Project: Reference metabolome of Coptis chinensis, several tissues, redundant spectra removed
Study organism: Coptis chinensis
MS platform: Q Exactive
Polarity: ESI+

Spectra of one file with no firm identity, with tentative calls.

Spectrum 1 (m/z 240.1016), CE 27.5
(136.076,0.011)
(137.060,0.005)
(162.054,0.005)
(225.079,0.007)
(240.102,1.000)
Likely formula C15H13NO2 ([M+H]+, ion C15H14NO2+).
Peak formulas, by exact mass: 240.102 = C15H14NO2+ (precursor); 225.079 = C14H11NO2+•; 162.054 = C9H8NO2+ (loss of C6H6); 137.060 = C8H9O2+ (loss of C7H5N); 136.076 = C8H10NO+ (loss of C7H4O)

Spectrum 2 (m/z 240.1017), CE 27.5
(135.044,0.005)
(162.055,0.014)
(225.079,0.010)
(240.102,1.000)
Likely formula C15H13NO2 ([M+H]+, ion C15H14NO2+).
Peak formulas, by exact mass: 240.102 = C15H14NO2+ (precursor); 225.079 = C14H11NO2+•; 162.055 = C9H8NO2+ (loss of C6H6); 135.044 = C8H7O2+ (loss of C7H7N)

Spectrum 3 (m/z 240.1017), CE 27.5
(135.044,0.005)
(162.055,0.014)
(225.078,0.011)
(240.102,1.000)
Likely formula C15H13NO2 ([M+H]+, ion C15H14NO2+).
Peak formulas, by exact mass: 240.102 = C15H14NO2+ (precursor); 225.078 = C14H11NO2+•; 162.055 = C9H8NO2+ (loss of C6H6); 135.044 = C8H7O2+ (loss of C7H7N)

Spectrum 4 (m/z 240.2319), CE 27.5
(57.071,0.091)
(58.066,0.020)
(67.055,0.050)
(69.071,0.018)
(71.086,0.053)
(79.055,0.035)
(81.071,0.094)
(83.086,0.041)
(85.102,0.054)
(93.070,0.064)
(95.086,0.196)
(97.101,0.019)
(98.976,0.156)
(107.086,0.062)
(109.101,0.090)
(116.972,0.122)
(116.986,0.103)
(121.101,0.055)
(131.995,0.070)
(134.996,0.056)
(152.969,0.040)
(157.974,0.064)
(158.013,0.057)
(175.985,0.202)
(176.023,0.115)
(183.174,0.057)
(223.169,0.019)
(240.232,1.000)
Ion formula probably C15H30NO+.

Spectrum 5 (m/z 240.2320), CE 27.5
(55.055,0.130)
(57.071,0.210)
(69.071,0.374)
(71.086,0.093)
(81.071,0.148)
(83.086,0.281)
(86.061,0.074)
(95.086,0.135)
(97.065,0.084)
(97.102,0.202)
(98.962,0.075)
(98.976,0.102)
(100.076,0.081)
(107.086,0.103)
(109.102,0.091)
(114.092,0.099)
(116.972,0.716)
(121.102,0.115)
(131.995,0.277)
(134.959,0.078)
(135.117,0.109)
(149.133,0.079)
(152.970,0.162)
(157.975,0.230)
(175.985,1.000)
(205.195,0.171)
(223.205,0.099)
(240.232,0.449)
Ion formula probably C15H30NO+. The call may need more than this one scan. Some main peaks are unassigned, so the spectrum may be mixed.

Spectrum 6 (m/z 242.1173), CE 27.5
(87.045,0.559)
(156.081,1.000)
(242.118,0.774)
Likely formula C15H16NO2 ([M]+, ion C15H16NO2+). Likely class: Pyridines and derivatives.
Chance of each structure for C15H16NO2 [M]+: O=C(O)CCC[n+]1ccc(-c2ccccc2)cc1 (in silico) 0.22; other 0.78
Peak formulas, by exact mass: 242.118 = C15H16NO2+ (precursor); 156.081 = C11H10N+ (loss of C4H6O2); 87.045 = C4H7O2+ (loss of C11H9N)

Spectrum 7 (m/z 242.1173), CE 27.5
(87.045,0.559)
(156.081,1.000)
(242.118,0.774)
Likely formula C15H16NO2 ([M]+, ion C15H16NO2+). Likely class: Pyridines and derivatives.
Chance of each structure for C15H16NO2 [M]+: O=C(O)CCC[n+]1ccc(-c2ccccc2)cc1 (in silico) 0.22; other 0.78
Peak formulas, by exact mass: 242.118 = C15H16NO2+ (precursor); 156.081 = C11H10N+ (loss of C4H6O2); 87.045 = C4H7O2+ (loss of C11H9N)

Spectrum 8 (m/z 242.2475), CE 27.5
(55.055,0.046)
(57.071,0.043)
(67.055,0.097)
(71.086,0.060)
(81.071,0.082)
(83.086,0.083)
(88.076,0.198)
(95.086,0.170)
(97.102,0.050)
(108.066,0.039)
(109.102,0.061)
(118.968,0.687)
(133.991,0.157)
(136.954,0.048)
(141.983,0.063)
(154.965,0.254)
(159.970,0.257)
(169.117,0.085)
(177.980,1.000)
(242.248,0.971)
By mass alone: 88.076 C4H10NO+, 83.086 C6H11+.
